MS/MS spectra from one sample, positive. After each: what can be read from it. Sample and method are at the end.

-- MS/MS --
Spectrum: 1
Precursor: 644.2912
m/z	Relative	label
125.0598	999	C7H9O2+
145.1012	847	C11H13+
143.0702	808	C7H11O3+
173.0961	767	C12H13O+
215.1064	642	C14H15O2+
83.0498	636	C5H7O+
187.1117	626	C13H15O+
97.0652	610	C6H9O+
205.1226	577	C13H17O2+
105.0703	565	C8H9+
163.0391	548	C9H7O3+
233.1174	540	C14H17O3+
121.0286	469	C7H5O2+
121.0650	406	C8H9O+
69.0706	375	C5H9+
413.1791	324
159.1167	317	C12H15+
137.0594	252	C8H9O2+
79.0549	243	C6H7+
191.1069	237	C12H15O2+
91.0547	235	C7H7+
147.0439	221	C9H7O2+
Annotation: Tentative composition C30H46NO14+. Collision energy 27.5.

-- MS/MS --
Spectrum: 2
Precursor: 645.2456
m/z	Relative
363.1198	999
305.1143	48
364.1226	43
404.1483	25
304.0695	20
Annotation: Tentative formulas, best first: C36H41N2O5S2+ 0.12. Collision energy 27.5.

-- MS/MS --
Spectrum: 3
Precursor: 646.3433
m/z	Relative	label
145.1011	999	C11H13+
231.1378	685	C15H19O2+
105.0703	538	C8H9+
143.0855	486	C11H11+
173.0961	480	C12H13O+
131.0856	431	C10H11+
91.0547	374	C7H7+
249.1483	346	C15H21O3+
117.0701	320	C9H9+
213.1272	295	C15H17O+
129.0699	278	C10H9+
191.1067	253	C12H15O2+
155.0856	247	C12H11+
185.1324	231	C14H17+
93.0703	204	C7H9+
119.0857	198	C9H11+
95.0497	194	C6H7O+
203.1432	191	C14H19O+
157.1010	185	C12H13+
128.0620	163	C10H8+•
133.1012	156	C10H13+
159.1167	156	C12H15+
Annotation: Tentative composition C31H52NO13+. Collision energy 27.5.

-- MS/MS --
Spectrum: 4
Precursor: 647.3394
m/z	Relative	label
647.3395	999	C33H52NaO11+ (precursor)
429.2606	17	C24H38NaO5+
485.2880	16	C27H42NaO6+
243.0846	8	C9H16NaO6+
259.0770	5
Annotation: C33H52NaO11+; most likely C33H52O11 as [M+Na]+. No structure assigned. Collision energy 27.5.

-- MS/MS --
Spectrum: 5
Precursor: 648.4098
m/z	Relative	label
173.0961	999	C12H13O+
145.1011	619	C11H13+
105.0702	550	C8H9+
231.1378	523	C15H19O2+
117.0701	519	C9H9+
131.0855	389	C10H11+
143.0855	322	C11H11+
91.0547	313	C7H7+
129.0699	309	C10H9+
185.1324	307	C14H17+
157.1011	264	C12H13+
213.1273	257	C15H17O+
191.1066	224	C12H15O2+
203.1428	221	C14H19O+
133.1011	204	C10H13+
95.0496	188	C6H7O+
155.0853	179	C12H11+
81.0704	158	C6H9+
119.0856	153	C9H11+
175.1116	148	C12H15O+
142.0775	138	C11H10+•
171.1166	137	C13H15+
Annotation: Tentative composition C36H58NO9+. Collision energy 27.5.

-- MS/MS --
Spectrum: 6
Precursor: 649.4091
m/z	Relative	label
177.0545	999	C10H9O3+
145.0283	479	C9H5O2+
195.0651	326	C10H11O4+
203.1793	212	C15H23+
437.3412	208	C30H45O2+
117.0336	195	C8H5O+
189.1636	189	C14H21+
119.0857	188	C9H11+
201.1636	175	C15H21+
95.0860	152	C7H11+
133.1012	138	C10H13+
215.1795	125	C16H23+
107.0858	124	C8H11+
147.1166	120	C11H15+
105.0702	112	C8H9+
121.1013	107	C9H13+
177.1634	107	C13H21+
175.1479	98	C13H19+
135.1166	89	C10H15+
149.0597	84	C9H9O2+
81.0705	82	C6H9+
109.1013	82	C8H13+
Annotation: Tentatively Eucalyptolic acid, COc1cc(C=CC(=O)OC2C(O)CC3(C)C(CCC4(C)C3CC=C3C5CC(C)(C)CCC5(C(=O)O)CCC34C)C2(C)C)ccc1O or a related isomer (C40H56O7, [M+H]+). Collision energy 27.5.

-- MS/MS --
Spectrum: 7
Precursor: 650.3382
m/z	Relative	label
367.2477	999	C21H35O5+
67.0550	665	C5H7+
79.0549	652	C6H7+
91.0547	636	C7H7+
349.2371	630	C21H33O4+
81.0705	585	C6H9+
451.1933	490
107.0859	490	C8H11+
105.0702	474	C8H9+
85.0290	457	C4H5O2+
131.0857	417	C10H11+
93.0703	410	C7H9+
127.0390	353	C6H7O3+
275.2010	350	C18H27O2+
95.0860	342	C7H11+
119.0857	342	C9H11+
145.1012	320	C11H13+
55.0550	295	C4H7+
69.0343	287	C4H5O+
229.1428	287	C12H21O4+
81.0341	276	C5H5O+
109.1015	272	C8H13+
Annotation: Tentative composition C30H52NO14+. Collision energy 27.5.

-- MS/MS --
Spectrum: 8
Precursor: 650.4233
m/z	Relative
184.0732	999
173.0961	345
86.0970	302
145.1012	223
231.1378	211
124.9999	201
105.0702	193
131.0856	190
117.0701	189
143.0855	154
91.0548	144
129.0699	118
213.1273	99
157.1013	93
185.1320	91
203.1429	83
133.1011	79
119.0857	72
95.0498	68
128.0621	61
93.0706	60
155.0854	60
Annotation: Tentative formulas, best first: C34H61NNaO9+ 0.08. By mass alone: 157.1013 C12H13+, 155.0854 C12H11+, 145.1012 C11H13+, 143.0855 C11H11+, 133.1011 C10H13+, 131.0856 C10H11+, 129.0699 C10H9+, 119.0857 C9H11+, 117.0701 C9H9+, 105.0702 C8H9+, 95.0498 C6H7O+, 91.0548 C7H7+, 86.0970 C5H12N+. Collision energy 27.5.

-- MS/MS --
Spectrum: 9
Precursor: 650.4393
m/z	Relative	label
184.0733	999	C5H15NO4P+
86.0970	332	C5H12N+
124.9999	225	C2H6O4P+
60.0816	74	C3H10N+
650.4357	57	C33H65NO9P+ (precursor)
98.9846	35
71.0737	33
104.1074	21
Annotation: Probably PC 25:1;O, C33H65NO9P, as [M]+. Collision energy 27.5.

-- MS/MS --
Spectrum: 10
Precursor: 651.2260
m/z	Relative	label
651.2242	999	C29H40NaO15+ (precursor)
607.2360	328	C28H40NaO13+
619.1049	114
549.1008	70
439.0635	57
565.2255	51	C26H38NaO12+
475.1939	49	C23H32NaO9+
426.1280	36	C21H23NaO8+•
70.0216	35
271.1305	33	C15H20NaO3+
175.0755	31	C11H11O2+
243.0482	31	C8H12NaO7+
591.1071	21
608.2390	21
75.0449	20	C3H7O2+
377.1046	20
433.1848	20
317.0861	19	C13H17O9+
359.0964	19	C13H20NaO10+
163.0393	16	C9H7O3+
593.3994	16
299.1259	14	C16H20NaO4+
Annotation: Tentative composition C29H40NaO15+. Collision energy 27.5.

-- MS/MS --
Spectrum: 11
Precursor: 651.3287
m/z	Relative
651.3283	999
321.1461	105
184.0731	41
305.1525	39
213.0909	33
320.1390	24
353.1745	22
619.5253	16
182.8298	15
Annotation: Tentative formulas, best first: C39H48NaO7+ 0.29. Collision energy 27.5.

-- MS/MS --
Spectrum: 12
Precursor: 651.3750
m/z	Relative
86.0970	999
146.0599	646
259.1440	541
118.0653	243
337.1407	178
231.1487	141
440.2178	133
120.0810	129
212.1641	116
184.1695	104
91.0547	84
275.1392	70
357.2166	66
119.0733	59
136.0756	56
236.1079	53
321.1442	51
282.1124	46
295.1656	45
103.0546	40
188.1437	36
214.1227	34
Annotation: Tentative formulas, best first: C36H51N4O7+ 0.09. By mass alone: 136.0756 C8H10NO+, 120.0810 C8H10N+, 118.0653 C8H8N+, 91.0547 C7H7+, 86.0970 C5H12N+. Possible markers: 86.0970 (leucine or isoleucine immonium). Collision energy 27.5.

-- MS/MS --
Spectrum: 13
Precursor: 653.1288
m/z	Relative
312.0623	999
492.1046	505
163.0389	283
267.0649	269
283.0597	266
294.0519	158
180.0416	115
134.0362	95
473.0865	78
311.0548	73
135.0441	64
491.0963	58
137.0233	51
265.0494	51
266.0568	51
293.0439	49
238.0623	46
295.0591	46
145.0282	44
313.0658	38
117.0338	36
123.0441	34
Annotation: Tentative formulas, best first: C35H25O13+ 0.67. The first would be C35H24O13 as [M+H]+. Assuming C35H25O13+: fragments: 491.0963 C26H19O10+, 473.0865 C26H17O9+, 311.0548 C17H11O6+, 293.0439 C17H9O5+, 283.0597 C16H11O5+, 267.0649 C16H11O4+, 265.0494 C16H9O4+, 163.0389 C9H7O3+, 145.0282 C9H5O2+, 137.0233 C7H5O3+, 135.0441 C8H7O2+. Collision energy 27.5.

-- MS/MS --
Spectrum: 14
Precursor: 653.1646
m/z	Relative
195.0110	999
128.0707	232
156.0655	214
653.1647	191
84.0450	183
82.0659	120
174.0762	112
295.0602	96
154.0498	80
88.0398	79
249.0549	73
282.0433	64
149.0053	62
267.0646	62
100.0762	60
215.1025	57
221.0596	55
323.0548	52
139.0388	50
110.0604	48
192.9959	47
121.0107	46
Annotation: By mass alone: 174.0762 C7H12NO4+, 156.0655 C7H10NO3+, 154.0498 C7H8NO3+, 128.0707 C6H10NO2+, 100.0762 C5H10NO+, 88.0398 C3H6NO2+, 84.0450 C4H6NO+. Possible markers: 84.0450 (glutamate or glutamine fragment). Collision energy 27.5.

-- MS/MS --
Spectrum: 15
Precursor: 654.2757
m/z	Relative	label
207.0651	999	C11H11O4+
175.0390	480	C10H7O3+
119.0493	271	C8H7O+
147.0440	253	C9H7O2+
91.0548	166	C7H7+
123.0441	128	C7H7O2+
369.1172	118
295.0602	98	C17H11O5+
296.0632	82
271.0602	81	C15H11O5+
249.0545	66	C16H9O3+
81.0341	61	C5H5O+
163.0389	61	C9H7O3+
272.0635	60
268.0692	59
314.0742	59
351.1073	56	C17H19O8+
137.0234	55	C7H5O3+
250.0583	55
313.0709	55	C17H13O6+
221.0600	54	C15H9O2+
324.0580	53
Annotation: Tentative composition C31H44NO14+. Collision energy 27.5.

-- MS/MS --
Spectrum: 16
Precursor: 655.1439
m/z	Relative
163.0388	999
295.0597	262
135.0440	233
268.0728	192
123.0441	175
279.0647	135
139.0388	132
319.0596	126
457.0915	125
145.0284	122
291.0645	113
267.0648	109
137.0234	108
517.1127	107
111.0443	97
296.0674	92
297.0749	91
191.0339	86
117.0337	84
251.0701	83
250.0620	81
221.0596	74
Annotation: By mass alone: 139.0388 C7H7O3+, 123.0441 C7H7O2+, 111.0443 C6H7O2+. Collision energy 27.5.

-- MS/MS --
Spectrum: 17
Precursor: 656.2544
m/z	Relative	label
177.0909	999	C11H13O2+
193.0859	468	C11H13O3+
221.1171	172	C13H17O3+
167.0703	109	C9H11O3+
133.0648	87	C9H9O+
161.0596	75	C10H9O2+
105.0703	69	C8H9+
151.0753	49	C9H11O2+
361.1636	46
175.0753	35
85.0290	29
195.1021	27
117.0701	25
373.1647	22
178.0945	21
121.0650	18
162.0677	18
115.0544	17
181.0857	16
191.0700	16
189.0911	15
91.0543	14
Annotation: Tentative composition C30H42NO15+. Collision energy 27.5.

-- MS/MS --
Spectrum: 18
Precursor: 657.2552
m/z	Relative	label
150.0913	999	C9H12NO+
204.0654	995	C11H10NO3+
625.2285	972	C34H33N4O8+
309.1229	879	C18H17N2O3+
488.1447	783	C26H22N3O7+
108.0811	731	C7H10N+
172.0392	596	C10H6NO2+
190.0497	451	C10H8NO3+
317.1130	347	C16H17N2O5+
122.0966	336	C8H12N+
239.0815	301	C14H11N2O2+
581.2377	297
446.1330	288	C21H22N2O9+•
299.1026	255	C16H15N2O4+
384.1343	240	C23H18N3O3+
281.1281	232	C17H17N2O2+
607.2188	226	C34H31N4O7+
144.0444	215	C9H6NO+
146.0600	205	C9H8NO+
327.1340	201	C18H19N2O4+
476.1412	183
311.1398	182	C18H19N2O3+
Annotation: Tentative composition C35H37N4O9+. Collision energy 27.5.

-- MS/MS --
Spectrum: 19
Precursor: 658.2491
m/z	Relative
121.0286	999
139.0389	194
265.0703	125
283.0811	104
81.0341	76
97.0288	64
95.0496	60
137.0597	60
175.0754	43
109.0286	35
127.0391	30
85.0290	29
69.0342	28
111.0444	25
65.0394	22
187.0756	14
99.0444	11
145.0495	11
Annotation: Tentative formulas, best first: C33H40NO13+ 0.59. Assuming C33H40NO13+: fragments: 283.0811 C13H15O7+, 265.0703 C13H13O6+, 175.0754 C11H11O2+, 139.0389 C7H7O3+, 137.0597 C8H9O2+, 121.0286 C7H5O2+, 97.0288 C5H5O2+, 95.0496 C6H7O+, 81.0341 C5H5O+. Collision energy 27.5.

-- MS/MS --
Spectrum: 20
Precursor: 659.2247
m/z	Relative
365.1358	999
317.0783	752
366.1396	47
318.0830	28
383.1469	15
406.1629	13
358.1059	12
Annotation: No annotation. Collision energy 27.5.

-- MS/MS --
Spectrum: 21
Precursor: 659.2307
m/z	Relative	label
615.2410	999	C30H40NaO12+
597.2303	553	C30H38NaO11+
659.2306	400	C31H40NaO14+ (precursor)
616.2446	68
231.1353	49	C13H20NaO2+
407.0941	49	C17H20NaO10+
598.2372	41
69.0891	30
229.1205	19
409.1090	17
135.0801	16
69.0931	13
163.0389	12
247.1295	11
Annotation: Tentative composition C31H40NaO14+. Collision energy 27.5.

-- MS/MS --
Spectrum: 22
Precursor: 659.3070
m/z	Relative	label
627.2806	999	C35H39N4O7+
504.2129	793	C28H30N3O6+
299.1387	732	C17H19N2O3+
279.1125	717	C17H15N2O2+
311.1388	715	C18H19N2O3+
462.2025	659	C26H28N3O5+
323.1378	586	C16H21NO6+•
463.2096	568	C23H31N2O8+
136.0757	534	C8H10NO+
476.2176	519	C27H30N3O5+
251.1179	492	C16H15N2O+
474.2027	470	C27H28N3O5+
267.1122	457	C16H15N2O2+
464.2179	445	C26H30N3O5+
166.0864	443	C9H12NO2+
138.0915	349	C8H12NO+
263.1178	341	C17H15N2O+
351.1332	337	C20H19N2O4+
490.1974	309	C27H28N3O6+
536.2429	308	C34H34NO5+
325.1196	290	C18H17N2O4+
609.2688	289
Annotation: Tentative composition C36H43N4O8+. Collision energy 27.5.
Chance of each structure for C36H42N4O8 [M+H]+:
  C=CC1=C(C)C(C(C)c2[nH]c(C3c4[nH]c(Cc5[nH]c(C=O)c(C)c5CCO)c(C)c4C(=O)C3C(=O)OC)c(CCC(=O)O)c2C)NC1=O 0.14
  something else 0.86
